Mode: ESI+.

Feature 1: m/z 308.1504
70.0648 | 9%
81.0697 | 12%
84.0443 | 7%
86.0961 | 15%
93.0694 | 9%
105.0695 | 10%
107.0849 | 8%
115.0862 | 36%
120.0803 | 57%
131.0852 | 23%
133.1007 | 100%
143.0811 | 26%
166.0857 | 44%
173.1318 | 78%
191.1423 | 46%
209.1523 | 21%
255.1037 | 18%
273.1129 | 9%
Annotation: Fragments with one fitting formula: 173.1318 C13H17+, 133.1007 C10H13+, 131.0852 C10H11+, 120.0803 C8H10N+, 115.0862 C5H11N2O+, 107.0849 C8H11+, 105.0695 C8H9+, 93.0694 C7H9+, 86.0961 C5H12N+, 84.0443 C4H6NO+, 81.0697 C6H9+, 70.0648 C4H8N+. No confident formula. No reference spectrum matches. Retention 3.6 min.

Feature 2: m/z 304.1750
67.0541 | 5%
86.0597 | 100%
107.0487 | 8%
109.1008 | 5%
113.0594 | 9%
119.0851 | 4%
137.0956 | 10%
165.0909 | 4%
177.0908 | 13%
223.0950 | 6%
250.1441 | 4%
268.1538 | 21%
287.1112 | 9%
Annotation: Likely formula C14H25NO6 ([M+H]+, ion C14H26NO6+). Likely class: Carboxylic acids and derivatives. Retention 4.3 min.
Possible structures for C14H25NO6 [M+H]+ (probability): O=C(O)CCCNC(=O)CCCCCCCC(O)C(=O)O (in silico), p=12%; O=C(O)CCCCCCCC(O)C(=O)NCCCC(=O)O (in silico), p=6%; something else, p=82%
Annotated peaks: 67.0541: C5H7+; 86.0597: C4H8NO+; 107.0487: C7H7O+; 109.1008: C8H13+; 113.0594: C6H9O2+; 119.0851: C9H11+; 137.0956: C9H13O+; 165.0909: C10H13O2+; 177.0908: C11H13O2+; 223.0950: C12H15O4+; 250.1441: C14H20NO3+; 268.1538: C14H22NO4+

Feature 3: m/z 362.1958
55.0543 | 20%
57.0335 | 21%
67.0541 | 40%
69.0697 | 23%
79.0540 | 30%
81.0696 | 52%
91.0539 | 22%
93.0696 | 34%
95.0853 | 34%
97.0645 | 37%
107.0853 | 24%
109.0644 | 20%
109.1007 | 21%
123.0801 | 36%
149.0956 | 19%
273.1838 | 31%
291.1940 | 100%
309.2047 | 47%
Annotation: Ion formula probably C20H28NO5+. Retention 5.1 min.
Annotated peaks: 55.0543: C4H7+; 57.0335: C3H5O+; 67.0541: C5H7+; 69.0697: C5H9+; 79.0540: C6H7+; 81.0696: C6H9+; 91.0539: C7H7+; 93.0696: C7H9+; 95.0853: C7H11+; 97.0645: C6H9O+; 107.0853: C8H11+; 109.0644: C7H9O+; 109.1007: C8H13+; 123.0801: C8H11O+; 149.0956: C10H13O+; 273.1838: C18H25O2+; 291.1940: C18H27O3+

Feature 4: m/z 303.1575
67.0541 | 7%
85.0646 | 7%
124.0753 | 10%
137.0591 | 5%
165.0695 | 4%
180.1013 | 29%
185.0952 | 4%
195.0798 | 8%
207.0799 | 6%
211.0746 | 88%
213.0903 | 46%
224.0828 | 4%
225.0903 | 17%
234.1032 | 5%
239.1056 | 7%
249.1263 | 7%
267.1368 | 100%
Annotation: Likely formula C18H22O4 ([M+H]+, ion C18H23O4+). Retention 5.1 min.
Annotated peaks: 67.0541: C5H7+; 85.0646: C5H9O+; 137.0591: C8H9O2+; 165.0695: C13H9+; 185.0952: C13H13O+; 207.0799: C15H11O+; 213.0903: C14H13O2+; 225.0903: C15H13O2+; 239.1056: C16H15O2+; 249.1263: C18H17O+; 267.1368: C18H19O2+

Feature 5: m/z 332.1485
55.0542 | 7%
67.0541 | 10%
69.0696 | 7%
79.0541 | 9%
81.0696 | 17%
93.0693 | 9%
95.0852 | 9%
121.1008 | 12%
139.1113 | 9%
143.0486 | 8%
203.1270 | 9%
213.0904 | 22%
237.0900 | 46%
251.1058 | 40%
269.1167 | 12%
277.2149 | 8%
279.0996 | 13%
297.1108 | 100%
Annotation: Ion formula probably C18H22NO5+. Retention 5.3 min.
Annotated peaks: 55.0542: C4H7+; 67.0541: C5H7+; 69.0696: C5H9+; 79.0541: C6H7+; 81.0696: C6H9+; 93.0693: C7H9+; 95.0852: C7H11+; 121.1008: C9H13+; 139.1113: C9H15O+; 143.0486: C10H7O+; 213.0904: C14H13O2+; 237.0900: C16H13O2+; 251.1058: C17H15O2+; 269.1167: C17H17O3+; 279.0996: C18H15O3+; 297.1108: C18H17O4+

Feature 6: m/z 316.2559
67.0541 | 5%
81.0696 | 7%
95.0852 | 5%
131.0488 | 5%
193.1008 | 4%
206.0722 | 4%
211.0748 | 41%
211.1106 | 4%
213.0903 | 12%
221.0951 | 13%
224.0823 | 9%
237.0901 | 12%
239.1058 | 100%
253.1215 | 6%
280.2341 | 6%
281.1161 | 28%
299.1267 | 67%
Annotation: The ion is C18H35O4+. What was isolated is the M+1 isotope of that ion. Retention 5.8 min.

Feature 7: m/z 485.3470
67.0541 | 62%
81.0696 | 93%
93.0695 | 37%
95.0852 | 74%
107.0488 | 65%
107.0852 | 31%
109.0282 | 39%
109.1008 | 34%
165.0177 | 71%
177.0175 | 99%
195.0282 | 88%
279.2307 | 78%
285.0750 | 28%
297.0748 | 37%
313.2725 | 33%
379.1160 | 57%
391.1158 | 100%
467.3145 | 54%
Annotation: Fragments with one fitting formula: 109.1008 C8H13+, 107.0852 C8H11+, 95.0852 C7H11+, 93.0695 C7H9+, 81.0696 C6H9+, 67.0541 C5H7+. No confident formula. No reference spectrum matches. Retention 6.7 min.

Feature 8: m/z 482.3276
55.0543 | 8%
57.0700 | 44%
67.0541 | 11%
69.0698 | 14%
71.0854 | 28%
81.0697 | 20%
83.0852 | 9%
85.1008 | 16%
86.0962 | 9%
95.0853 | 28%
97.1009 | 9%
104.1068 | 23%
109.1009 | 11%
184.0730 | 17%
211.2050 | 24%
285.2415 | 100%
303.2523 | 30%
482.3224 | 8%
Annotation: Candidate ion formulas, none certain: C27H48NO4S+ (score 0.50, explains 97%); C30H44NO4+ (score 0.20, explains 97%). If right, neutral C27H47NO4S, [M+H]+. If C27H48NO4S+: fragment formulas: 303.2523 C17H35O4+, 285.2415 C17H33O3+, 211.2050 C14H27O+, 109.1009 C8H13+, 104.1068 C5H14NO+, 97.1009 C7H13+, 95.0853 C7H11+, 86.0962 C5H12N+, 85.1008 C6H13+, 83.0852 C6H11+, 81.0697 C6H9+, 71.0854 C5H11+, 69.0698 C5H9+, 67.0541 C5H7+, 57.0700 C4H9+, 55.0543 C4H7+. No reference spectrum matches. Retention 7.5 min.

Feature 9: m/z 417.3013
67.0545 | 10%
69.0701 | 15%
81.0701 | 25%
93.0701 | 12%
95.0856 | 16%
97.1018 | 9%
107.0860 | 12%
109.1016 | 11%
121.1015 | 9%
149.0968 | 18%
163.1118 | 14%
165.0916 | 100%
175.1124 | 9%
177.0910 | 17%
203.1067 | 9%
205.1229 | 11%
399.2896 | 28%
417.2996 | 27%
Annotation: Ion formula probably C26H41O4+. This scan alone may not settle the call. Retention 8.5 min.
Possible structures for C26H40O4 [M+H]+ (probability): CC(=CCCCCC(C)C(=O)O)CCCC1(C)CCc2c(C)c(O)c(C)c(C)c2O1, p=6%; CC(=CCCC(C)CCCC1(C)CCc2c(C)c(O)c(C)c(C)c2O1)CCC(=O)O (in silico), p=4%; something else, p=90%
Annotated peaks: 67.0545: C5H7+; 69.0701: C5H9+; 81.0701: C6H9+; 93.0701: C7H9+; 95.0856: C7H11+; 97.1018: C7H13+; 107.0860: C8H11+; 109.1016: C8H13+; 121.1015: C9H13+; 163.1118: C11H15O+; 165.0916: C10H13O2+; 177.0910: C11H13O2+; 203.1067: C13H15O2+; 205.1229: C13H17O2+; 399.2896: C26H39O3+; 417.2996: precursor

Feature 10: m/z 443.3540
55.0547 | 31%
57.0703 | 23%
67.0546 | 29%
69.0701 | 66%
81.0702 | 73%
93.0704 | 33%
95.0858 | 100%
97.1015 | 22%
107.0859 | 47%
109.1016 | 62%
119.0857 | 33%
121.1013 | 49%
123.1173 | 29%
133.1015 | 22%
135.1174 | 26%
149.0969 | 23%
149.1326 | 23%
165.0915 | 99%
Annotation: Likely formula C29H46O3 ([M+H]+, ion C29H47O3+). Retention 8.8 min.
Possible structures for C29H46O3 [M+H]+ (probability): C=C(C)C1CCC2(C)CCC3(C)C(CCC4C5(C)C(O)OC(=O)C(C)(C)C5CCC43C)C12, p=8%; CC1(C)CCC23CCC4C5(C)CCC6C(C)(C)C(O)CCC6(C)C5CCC4(OC2=O)C3C1, p=3%; something else, p=89%
Annotated peaks: 55.0547: C4H7+; 57.0703: C4H9+; 67.0546: C5H7+; 69.0701: C5H9+; 81.0702: C6H9+; 93.0704: C7H9+; 95.0858: C7H11+; 97.1015: C7H13+; 107.0859: C8H11+; 109.1016: C8H13+; 119.0857: C9H11+; 121.1013: C9H13+; 123.1173: C9H15+; 133.1015: C10H13+; 135.1174: C10H15+; 149.1326: C11H17+; 165.0915: C10H13O2+

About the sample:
Species: Mus musculus
Mass spectrometer: Q Exactive
Study: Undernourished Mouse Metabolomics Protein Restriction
